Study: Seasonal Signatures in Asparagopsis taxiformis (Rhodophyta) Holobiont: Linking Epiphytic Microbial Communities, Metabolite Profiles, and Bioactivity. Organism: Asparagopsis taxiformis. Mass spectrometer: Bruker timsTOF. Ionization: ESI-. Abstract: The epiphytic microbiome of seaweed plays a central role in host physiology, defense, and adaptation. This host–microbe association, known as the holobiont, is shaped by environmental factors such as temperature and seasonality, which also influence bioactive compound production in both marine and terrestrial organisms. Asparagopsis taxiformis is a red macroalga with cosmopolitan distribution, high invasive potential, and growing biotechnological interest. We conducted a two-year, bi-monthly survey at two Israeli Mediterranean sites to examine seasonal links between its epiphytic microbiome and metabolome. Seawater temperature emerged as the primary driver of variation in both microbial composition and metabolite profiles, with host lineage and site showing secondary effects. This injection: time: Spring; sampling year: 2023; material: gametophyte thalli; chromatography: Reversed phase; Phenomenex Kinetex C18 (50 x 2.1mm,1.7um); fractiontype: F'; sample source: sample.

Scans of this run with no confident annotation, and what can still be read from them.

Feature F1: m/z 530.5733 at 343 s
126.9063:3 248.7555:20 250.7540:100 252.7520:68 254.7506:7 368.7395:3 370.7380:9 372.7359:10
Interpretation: Likely inorganic or metal-containing ion. Estimated probability 0.80.

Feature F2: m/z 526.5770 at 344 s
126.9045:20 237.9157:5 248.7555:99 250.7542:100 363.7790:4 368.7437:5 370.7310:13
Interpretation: Likely inorganic or metal-containing ion. Estimated probability 0.80.

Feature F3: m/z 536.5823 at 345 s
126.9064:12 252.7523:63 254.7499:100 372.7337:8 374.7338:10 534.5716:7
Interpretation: Likely inorganic or metal-containing ion. Estimated probability 0.80.

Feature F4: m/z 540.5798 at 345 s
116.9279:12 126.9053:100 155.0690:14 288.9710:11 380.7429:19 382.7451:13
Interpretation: Likely inorganic or metal-containing ion. A better scan would help confirm this. Estimated probability 0.78.

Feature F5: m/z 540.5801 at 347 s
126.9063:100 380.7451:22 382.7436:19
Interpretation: Likely inorganic or metal-containing ion. A better scan would help confirm this. Estimated probability 0.78.

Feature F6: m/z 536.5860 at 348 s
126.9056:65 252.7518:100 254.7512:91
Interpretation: Likely inorganic or metal-containing ion. Estimated probability 0.80.

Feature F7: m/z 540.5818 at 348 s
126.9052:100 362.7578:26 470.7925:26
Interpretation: Likely inorganic or metal-containing ion. A better scan would help confirm this. Estimated probability 0.78.

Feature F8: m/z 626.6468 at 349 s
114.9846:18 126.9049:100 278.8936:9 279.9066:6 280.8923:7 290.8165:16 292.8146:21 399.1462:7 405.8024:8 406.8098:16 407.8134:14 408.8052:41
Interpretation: Likely inorganic or metal-containing ion. Estimated probability 0.80.

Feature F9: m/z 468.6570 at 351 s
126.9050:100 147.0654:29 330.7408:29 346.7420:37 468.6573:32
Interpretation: Likely inorganic or metal-containing ion. A better scan would help confirm this. Estimated probability 0.78.

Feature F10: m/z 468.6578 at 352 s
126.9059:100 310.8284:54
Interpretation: Likely inorganic or metal-containing ion. A better scan would help confirm this. Estimated probability 0.78.

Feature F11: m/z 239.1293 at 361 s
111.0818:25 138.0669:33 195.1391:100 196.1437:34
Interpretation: C13H19O4-; most likely C13H20O4 as [M-H]-. No structure assigned. Estimated probability 0.81.
Candidates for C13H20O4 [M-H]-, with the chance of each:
2-oxo-8-propan-2-yl-1-oxaspiro[4.5]decane-3-carboxylic acid, CC(C)C1CCC2(CC1)CC(C(=O)O)C(=O)O2 0.06
Deoxysporothric acid, C=C(C(=O)O)C1CC(CCCCCC)OC1=O 0.05
something else 0.89
Peak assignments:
195.1391: C12H19O2- loss of CO2
111.0818: C7H11O- loss of C6H8O3

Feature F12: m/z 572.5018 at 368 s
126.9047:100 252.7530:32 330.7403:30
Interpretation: Likely inorganic or metal-containing ion. A better scan would help confirm this. Estimated probability 0.78.

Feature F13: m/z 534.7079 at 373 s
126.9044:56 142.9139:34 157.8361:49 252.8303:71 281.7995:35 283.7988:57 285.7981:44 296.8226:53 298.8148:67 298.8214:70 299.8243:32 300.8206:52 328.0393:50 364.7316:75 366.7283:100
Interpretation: Likely inorganic or metal-containing ion. A better scan would help confirm this. Estimated probability 0.78.

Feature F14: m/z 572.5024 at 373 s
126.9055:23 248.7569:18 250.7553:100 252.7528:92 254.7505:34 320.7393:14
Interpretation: Likely inorganic or metal-containing ion. Estimated probability 0.80.

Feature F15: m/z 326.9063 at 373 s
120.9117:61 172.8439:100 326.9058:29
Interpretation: Likely inorganic or metal-containing ion. A better scan would help confirm this. Estimated probability 0.78.
